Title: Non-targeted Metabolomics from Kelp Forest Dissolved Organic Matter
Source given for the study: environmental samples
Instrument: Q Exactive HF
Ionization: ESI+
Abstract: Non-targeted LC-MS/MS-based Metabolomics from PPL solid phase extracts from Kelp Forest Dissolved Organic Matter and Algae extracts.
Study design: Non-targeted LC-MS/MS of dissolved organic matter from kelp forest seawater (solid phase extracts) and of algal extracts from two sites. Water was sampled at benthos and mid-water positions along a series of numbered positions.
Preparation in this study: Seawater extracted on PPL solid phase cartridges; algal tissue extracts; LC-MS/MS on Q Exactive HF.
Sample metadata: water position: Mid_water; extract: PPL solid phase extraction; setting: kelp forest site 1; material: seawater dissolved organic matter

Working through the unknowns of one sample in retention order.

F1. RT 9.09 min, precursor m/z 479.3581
55.0550 15 C4H7+
57.0707 12 C4H9+
59.0499 11 C3H7O+
73.0654 84 C4H9O+
74.0970 59
75.1005 11
81.0706 8 C6H9+
93.0704 7 C7H9+
95.0495 6 C6H7O+
95.0861 7 C7H11+
101.0601 100 C5H9O2+
105.0703 20 C8H9+
107.0857 14 C8H11+
109.0644 7 C7H9O+
109.1013 7 C8H13+
119.0857 13 C9H11+
131.0859 11 C10H11+
133.1015 11 C10H13+
135.0805 13 C9H11O+
141.0558 7 C7H9O3+
145.1011 16 C11H13+
147.0809 10 C10H11O+
159.0807 7 C11H11O+
159.1169 9 C12H15+
173.0965 10 C12H13O+
177.0907 8 C11H13O2+
201.1264 7
227.1069 8
What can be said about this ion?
Tentative composition C25H51O8+. The call may need more than this one scan.

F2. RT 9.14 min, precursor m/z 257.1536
81.0704 6 C6H9+ (C11H12O2 lost)
95.0859 9 C7H11+ (C10H10O2 lost)
105.0703 6 C8H9+ (C9H12O2 lost)
119.0859 8 C9H11+ (C8H10O2 lost)
133.1014 7 C10H13+ (C7H8O2 lost)
143.0857 8 C11H11+ (C6H10O2 lost)
155.0858 9 C12H11+ (C5H10O2 lost)
157.1011 7 C12H13+ (C5H8O2 lost)
159.0807 6 C11H11O+ (C6H10O lost)
161.1325 11 C12H17+ (C5H4O2 lost)
169.1008 13 C13H13+ (C4H8O2 lost)
171.1170 15 C13H15+ (C4H6O2 lost)
173.0965 8 C12H13O+ (C5H8O lost)
183.0799 7 C13H11O+ (C4H10O lost)
183.1169 9 C14H15+ (C3H6O2 lost)
187.1108 10
197.0979 13
197.1330 22 C15H17+ (C2H4O2 lost)
199.1118 100 C14H15O+ (C3H6O lost)
201.1274 7 C14H17O+ (C3H4O lost)
211.1116 6 C15H15O+ (C2H6O lost)
211.1481 9 C16H19+ (CH2O2 lost)
215.1057 10
229.1224 8 C15H17O2+ (C2H4 lost)
229.1586 6 C16H21O+ (CO lost)
239.1429 9 C17H19O+ (H2O lost)
243.1594 6
257.1535 35 precursor
Identity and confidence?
Tentative composition C17H21O2+. This scan alone may not settle the call.
Candidates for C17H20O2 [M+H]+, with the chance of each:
O=C1C=C2CCC3C(=C2CC1)C=CC1C(O)CCC31: 0.09
O=C1C=C2CC(O)C3C(=C2CC1)C=CC1CCCC13: 0.06
CC(C)c1ccc(C2=CC(=CC(=O)O)CCC2)cc1: 0.06
not listed: 0.79

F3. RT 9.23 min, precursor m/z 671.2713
206.0451 2
212.1071 19 C14H14NO+
220.0606 2
238.1100 3
239.1176 15 C15H15N2O+
241.1335 5 C15H17N2O+
254.1049 22 C15H14N2O2+•
267.0832 2
267.1125 100 C16H15N2O2+
284.1154 9
285.1222 7
339.0973 10
353.1127 4
413.1339 7
434.2064 3
What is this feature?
Tentative composition C36H39N4O9+.

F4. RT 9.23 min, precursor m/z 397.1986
69.0705 6 C5H9+
74.0970 13
81.0704 7 C6H9+
93.0698 7 C7H9+
95.0494 5 C6H7O+
95.0862 6 C7H11+
105.0702 8 C8H9+
107.0857 9 C8H11+
109.1015 8 C8H13+
119.0855 11 C9H11+
121.1012 6 C9H13+
123.0801 6 C8H11O+
133.1011 9 C10H13+
135.0805 8 C9H11O+
145.1011 10 C11H13+
157.1013 5 C12H13+
159.1166 6 C12H15+
161.0964 7 C11H13O+
169.1014 5 C13H13+
171.1170 6 C13H15+
173.0960 6 C12H13O+
183.1169 7 C14H15+
185.0961 7 C13H13O+
187.1116 6 C13H15O+
197.1317 6
201.1262 6 C12H18NaO+ (C10H12O4 lost)
303.3245 10
397.1998 100 precursor
What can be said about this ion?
Tentative composition C22H30NaO5+.

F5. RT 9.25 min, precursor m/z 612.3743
73.0654 3
74.0971 16
87.0446 10 C4H7O2+
89.0602 95 C4H9O2+
91.0547 5 C7H7+
93.0704 6 C7H9+
103.0546 3
105.0703 100 C8H9+
107.0494 2
107.0707 3
119.0494 7 C8H7O+
119.0856 3
121.0651 89 C8H9O+
129.0698 3
131.0858 12 C10H11+
133.0861 45 C6H13O3+
147.0805 18 C10H11O+
149.0961 7 C10H13O+
165.0911 11 C10H13O2+
177.1121 9 C8H17O4+
193.1226 2
209.1175 3
217.0529 6
223.1116 3
225.1279 5 C16H17O+
251.1436 2
269.1539 10 C18H21O2+
Which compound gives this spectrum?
C32H54NO10+; most likely C32H50O10 as [M+NH4]+. No structure assigned.
Candidates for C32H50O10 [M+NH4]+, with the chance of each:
CC(c1ccccc1)c1ccc(OCCOCCOCCOCCOCCOCCOCCOCCOCCO)cc1 (in silico): 0.09
OCCOCCOCCOCCOCCOCCOCCOCCOCCOc1ccccc1CCc1ccccc1 (in silico): 0.03
not listed: 0.88

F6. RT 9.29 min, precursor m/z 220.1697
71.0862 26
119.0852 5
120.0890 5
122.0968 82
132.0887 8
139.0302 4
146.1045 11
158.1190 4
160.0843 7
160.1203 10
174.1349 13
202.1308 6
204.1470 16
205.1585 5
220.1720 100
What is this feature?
By mass alone: 122.0968 C8H12N+, 71.0862 C5H11+. Formula candidates: C14H22NO+ (score 0.36, explains 30%). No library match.

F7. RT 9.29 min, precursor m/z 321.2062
81.0704 35 C6H9+
93.0704 29 C7H9+
95.0861 28 C7H11+
105.0705 30 C8H9+
107.0859 31 C8H11+
117.0702 23 C9H9+
119.0858 46 C9H11+
121.1011 22 C9H13+
131.0857 67 C10H11+ (C9H18O4 lost)
133.1014 42 C10H13+ (C9H16O4 lost)
143.0858 30 C11H11+ (C8H18O4 lost)
145.1013 81 C11H13+ (C8H16O4 lost)
159.1175 42 C12H15+ (C7H14O4 lost)
169.1012 32 C13H13+ (C6H16O4 lost)
171.1167 30 C13H15+ (C6H14O4 lost)
173.0955 27
173.1320 21 C13H17+ (C6H12O4 lost)
183.1174 28
185.1327 27 C14H17+ (C5H12O4 lost)
187.1123 26 C13H15O+ (C6H14O3 lost)
187.1477 35 C14H19+ (C5H10O4 lost)
201.1273 21 C14H17O+ (C5H12O3 lost)
201.1636 35 C15H21+ (C4H8O4 lost)
211.1478 34 C16H19+ (C3H10O4 lost)
229.1592 47 C16H21O+ (C3H8O3 lost)
233.0956 29
261.0905 100
321.2089 40 precursor
Identity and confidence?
C19H29O4+; most likely C19H28O4 as [M+H]+. No structure assigned.

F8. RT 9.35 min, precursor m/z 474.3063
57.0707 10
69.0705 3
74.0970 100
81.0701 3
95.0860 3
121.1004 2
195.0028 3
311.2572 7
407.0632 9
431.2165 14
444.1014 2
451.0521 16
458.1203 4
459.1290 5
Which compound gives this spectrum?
By mass alone: 74.0970 C4H12N+. Formula candidates: C24H44NO8+ (score 0.19, explains 37%). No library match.

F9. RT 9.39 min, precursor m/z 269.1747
57.0706 16 C4H9+
73.0655 8 C4H9O+ (C11H16O3 lost)
81.0705 6 C6H9+ (C9H16O4 lost)
93.0703 6 C7H9+ (C8H16O4 lost)
95.0860 15 C7H11+ (C8H14O4 lost)
105.0701 6 C8H9+ (C7H16O4 lost)
107.0860 11 C8H11+ (C7H14O4 lost)
109.1016 29 C8H13+ (C7H12O4 lost)
111.0806 6 C7H11O+ (C8H14O3 lost)
125.0964 6 C8H13O+ (C7H12O3 lost)
135.0804 17 C9H11O+ (C6H14O3 lost)
135.1170 8 C10H15+ (C5H10O4 lost)
137.0963 14 C9H13O+ (C6H12O3 lost)
139.0753 20 C8H11O2+ (C7H14O2 lost)
149.1326 17 C11H17+ (C4H8O4 lost)
151.1484 18 C11H19+ (C4H6O4 lost)
167.1432 15 C11H19O+ (C4H6O3 lost)
181.1012 6 C14H13+ (CH12O4 lost)
191.1431 13 C13H19O+ (C2H6O3 lost)
193.1585 9 C13H21O+ (C2H4O3 lost)
195.1179 8
195.1379 100 C12H19O2+ (C3H6O2 lost)
209.1339 10
213.0911 6
213.1276 7
223.1483 7
227.1061 6
227.1432 7
Annotation?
C15H25O4+; most likely C15H24O4 as [M+H]+. No structure assigned.

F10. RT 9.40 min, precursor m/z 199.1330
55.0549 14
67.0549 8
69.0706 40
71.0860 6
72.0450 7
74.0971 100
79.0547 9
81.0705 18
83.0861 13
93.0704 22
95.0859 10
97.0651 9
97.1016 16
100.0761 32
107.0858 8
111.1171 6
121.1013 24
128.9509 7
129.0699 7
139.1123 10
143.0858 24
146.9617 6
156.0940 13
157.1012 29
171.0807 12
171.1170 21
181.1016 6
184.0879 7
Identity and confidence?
The ion is C11H19O3+.

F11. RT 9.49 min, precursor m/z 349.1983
69.0706 6 C5H9+
81.0705 8 C6H9+
93.0706 8 C7H9+
95.0860 11 C7H11+
97.0653 6 C6H9O+
105.0706 6 C8H9+
107.0860 11 C8H11+
109.1017 9 C8H13+
119.0861 9 C9H11+
121.1017 8 C9H13+
123.0810 6 C8H11O+
133.1018 8 C10H13+
135.0809 8 C9H11O+
145.1019 9 C11H13+
147.1174 6 C11H15+
157.1015 6 C12H13+ (C6H17NaO5 lost)
159.1177 7 C12H15+ (C6H15NaO5 lost)
161.0968 7 C11H13O+ (C7H17NaO4 lost)
171.1179 8 C13H15+ (C5H15NaO5 lost)
173.0972 7 C12H13O+ (C6H17NaO4 lost)
173.1330 8 C13H17+ (C5H13NaO5 lost)
183.1180 6 C14H15+ (C4H15NaO5 lost)
219.1002 9 C11H16NaO3+ (C7H14O2 lost)
229.1236 8 C15H17O2+ (C3H13NaO3 lost)
234.1233 15
243.1393 6 C16H19O2+ (C2H11NaO3 lost)
271.1711 6
349.1997 100 precursor
Annotation?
Tentative composition C18H30NaO5+. This scan alone may not settle the call.

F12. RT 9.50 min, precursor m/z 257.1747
55.0549 100 C4H7+
69.0705 41 C5H9+ (C9H16O4 lost)
81.0704 48 C6H9+ (C8H16O4 lost)
91.0548 22 C7H7+ (C7H18O4 lost)
93.0702 27 C7H9+ (C7H16O4 lost)
95.0861 24 C7H11+ (C7H14O4 lost)
97.1017 23 C7H13+ (C7H12O4 lost)
107.0858 20 C8H11+ (C6H14O4 lost)
119.0860 23 C9H11+ (C5H14O4 lost)
121.1013 73 C9H13+ (C5H12O4 lost)
139.1118 78 C9H15O+ (C5H10O3 lost)
143.0858 23 C11H11+ (C3H14O4 lost)
155.0857 22 C12H11+ (C2H14O4 lost)
159.1171 24 C12H15+ (C2H10O4 lost)
169.1020 34 C13H13+ (CH12O4 lost)
171.1167 57 C13H15+ (CH10O4 lost)
173.0962 24 C12H13O+ (C2H12O3 lost)
183.1168 43
197.0969 34
197.1324 61
203.1272 68
211.1120 23
211.1485 32
215.1070 21
215.1433 23
229.1232 22
239.1061 26
239.1430 30
Identity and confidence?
Tentative composition C14H25O4+.

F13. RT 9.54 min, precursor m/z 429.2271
57.0703 18 C4H9+
67.0546 22 C5H7+
69.0703 17 C5H9+
74.0971 62
81.0703 34 C6H9+
93.0703 22 C7H9+
95.0859 32 C7H11+
105.0701 26 C8H9+
107.0855 45 C8H11+
109.0649 19 C7H9O+
109.1014 22 C8H13+
119.0854 22 C9H11+
121.0647 16 C8H9O+
121.1013 34 C9H13+
123.0801 21 C8H11O+
125.0591 17 C7H9O2+
133.1013 26 C10H13+
135.0806 20 C9H11O+
145.1012 26 C11H13+
147.1173 19 C11H15+
157.1003 22
159.1166 26 C12H15+
163.1107 24
171.1163 18 C13H15+
173.1325 17 C13H17+
175.1111 16
220.7928 23
429.2315 100 precursor
Identity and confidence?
Tentative composition C25H33O6+.

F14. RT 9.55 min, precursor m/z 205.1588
55.0548 5 C4H7+ (C10H14O lost)
69.0705 5 C5H9+ (C9H12O lost)
81.0704 5 C6H9+ (C8H12O lost)
83.0497 53 C5H7O+ (C9H14 lost)
91.0548 5 C7H7+ (C7H14O lost)
93.0705 8 C7H9+ (C7H12O lost)
95.0859 8 C7H11+ (C7H10O lost)
105.0701 9 C8H9+ (C6H12O lost)
107.0859 39 C8H11+ (C6H10O lost)
117.0703 5 C9H9+ (C5H12O lost)
119.0859 8 C9H11+ (C5H10O lost)
121.0651 7 C8H9O+ (C6H12 lost)
121.1014 12 C9H13+ (C5H8O lost)
123.0808 16 C8H11O+ (C6H10 lost)
131.0858 11 C10H11+ (C4H10O lost)
135.0806 9 C9H11O+ (C5H10 lost)
135.1172 8 C10H15+ (C4H6O lost)
145.1013 22 C11H13+ (C3H8O lost)
147.1167 5 C11H15+ (C3H6O lost)
149.0598 10
149.0961 18 C10H13O+ (C4H8 lost)
159.1171 15 C12H15+ (C2H6O lost)
161.1325 5 C12H17+ (C2H4O lost)
162.1040 12 C11H14O+•
163.1118 17 C11H15O+ (C3H6 lost)
187.1119 14
187.1483 8 C14H19+ (H2O lost)
205.1586 100 precursor
Which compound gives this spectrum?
The ion is C14H21O+. This scan alone may not settle the call.

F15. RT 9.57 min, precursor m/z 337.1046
67.0549 10 C5H7+
81.0704 13 C6H9+
83.0496 10 C5H7O+
93.0703 13 C7H9+
95.0859 19 C7H11+
105.0699 12 C8H9+
107.0858 13 C8H11+
109.0648 12 C7H9O+
109.1015 9 C8H13+
119.0857 12 C9H11+
121.1012 11 C9H13+
123.0804 10 C8H11O+
133.1012 17 C10H13+
135.0808 10 C9H11O+
143.0855 10 C11H11+ (C4H11KO6 lost)
145.1015 12 C11H13+ (C4H9KO6 lost)
147.1170 11 C11H15+ (C4H7KO6 lost)
157.1012 13 C12H13+ (C3H9KO6 lost)
159.1173 11 C12H15+ (C3H7KO6 lost)
171.1163 9 C13H15+ (C2H7KO6 lost)
173.0965 9 C12H13O+ (C3H9KO5 lost)
175.1120 11 C12H15O+ (C3H7KO5 lost)
185.1324 10 C14H17+ (CH5KO6 lost)
199.1114 9 C14H15O+ (CH7KO5 lost)
199.1481 10
203.1069 12 C13H15O2+ (C2H7KO4 lost)
245.1539 12
337.1049 100 precursor
Best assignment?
Tentative composition C15H22KO6+.

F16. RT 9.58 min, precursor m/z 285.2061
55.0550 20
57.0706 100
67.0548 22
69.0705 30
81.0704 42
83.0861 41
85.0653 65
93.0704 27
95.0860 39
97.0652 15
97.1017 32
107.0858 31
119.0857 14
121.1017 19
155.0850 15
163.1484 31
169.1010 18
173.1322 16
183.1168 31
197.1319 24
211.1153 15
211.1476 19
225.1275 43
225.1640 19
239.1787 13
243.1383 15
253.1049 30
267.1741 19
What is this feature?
By mass alone: 163.1484 C12H19+, 121.1017 C9H13+, 107.0858 C8H11+, 97.1017 C7H13+, 97.0652 C6H9O+, 95.0860 C7H11+, 93.0704 C7H9+, 85.0653 C5H9O+, 83.0861 C6H11+, 81.0704 C6H9+, 69.0705 C5H9+, 67.0548 C5H7+. Formula: undetermined. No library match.

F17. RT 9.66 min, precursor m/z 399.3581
57.0705 11 C4H9+
69.0702 9 C5H9+
71.0859 10 C5H11+
74.0969 14 C4H12N+
81.0702 12 C6H9+
83.0496 10 C5H7O+
83.0861 8 C6H11+
91.0544 8 C7H7+
93.0702 10 C7H9+
95.0859 18 C7H11+
105.0703 11 C8H9+
107.0858 12 C8H11+
109.1014 15 C8H13+
119.0857 14 C9H11+
121.0649 10 C8H9O+
121.1012 13 C9H13+
131.0856 9 C10H11+
133.1009 11 C10H13+
135.0802 10 C9H11O+
145.1012 10 C11H13+
149.0958 10 C10H13O+
157.1011 9 C12H13+
173.0961 10 C12H13O+
185.0960 8
199.1113 8
201.1273 9 C14H17O+ (C9H30N2O2 lost)
219.0014 11
296.2947 100 C19H38NO+ (C4H9NO2 lost)
Which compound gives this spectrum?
C23H47N2O3+; most likely C23H46N2O3 as [M+H]+. No structure assigned. Likely class: Carboxylic acids and derivatives.
Candidates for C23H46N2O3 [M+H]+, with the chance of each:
pendecamaine, CCCCCCCCCCCCCCCC(=O)NCCC[N+](C)(C)CC(=O)[O-]: 0.50
not listed: 0.50

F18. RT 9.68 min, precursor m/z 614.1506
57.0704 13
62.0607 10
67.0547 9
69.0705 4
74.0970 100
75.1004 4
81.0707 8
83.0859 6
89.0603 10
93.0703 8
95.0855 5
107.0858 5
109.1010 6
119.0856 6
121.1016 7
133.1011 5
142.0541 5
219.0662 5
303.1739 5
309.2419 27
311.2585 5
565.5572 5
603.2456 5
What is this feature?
By mass alone: 133.1011 C10H13+, 121.1016 C9H13+, 119.0856 C9H11+, 109.1010 C8H13+, 95.0855 C7H11+, 93.0703 C7H9+, 89.0603 C4H9O2+, 83.0859 C6H11+, 74.0970 C4H12N+, 67.0547 C5H7+, 62.0607 C2H8NO+, 57.0704 C4H9+. Formula: undetermined. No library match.

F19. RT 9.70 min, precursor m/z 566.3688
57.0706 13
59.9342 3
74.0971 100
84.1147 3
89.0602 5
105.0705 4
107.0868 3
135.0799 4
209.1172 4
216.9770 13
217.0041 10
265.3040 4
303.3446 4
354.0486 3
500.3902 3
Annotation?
By mass alone: 89.0602 C4H9O2+, 74.0971 C4H12N+. Formula: undetermined. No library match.
